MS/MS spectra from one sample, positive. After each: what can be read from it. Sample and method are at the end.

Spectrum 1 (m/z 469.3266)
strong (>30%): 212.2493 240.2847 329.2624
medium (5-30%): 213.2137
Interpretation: Best ion formula, uncertain: C28H46NaO4+. Another ion of the same compound would help confirm this. tR 59.7 min.

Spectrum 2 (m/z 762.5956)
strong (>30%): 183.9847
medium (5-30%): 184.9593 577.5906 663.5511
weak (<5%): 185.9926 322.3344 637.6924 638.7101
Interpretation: Composition C42H85NO8P+; not identified further. A better scan would help confirm this. Much of the strong signal is not assigned to this ion. tR 60.8 min.

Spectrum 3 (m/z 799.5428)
strong (>30%): 194.8969 605.5895 [C40H77O3+ (loss of C2H4NaO7P)] 627.5721 [C40H76NaO3+ (loss of C2H5O7P)]
medium (5-30%): 184.0140 614.5928 645.5899
weak (<5%): 515.3552 674.6236 740.6441 741.6163
Interpretation: Best ion formula, uncertain: C42H81NaO10P+. tR 53.6 min.

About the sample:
Source: Homo sapiens
Acquired on: LTQ Orbitrap Velos
Preparation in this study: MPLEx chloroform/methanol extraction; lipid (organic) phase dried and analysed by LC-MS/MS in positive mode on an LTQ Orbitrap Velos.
Method: lipidomics, positive mode
Treatment: mock infection
Material: Calu-3 2B4 cells
Time: 0 hours
Study: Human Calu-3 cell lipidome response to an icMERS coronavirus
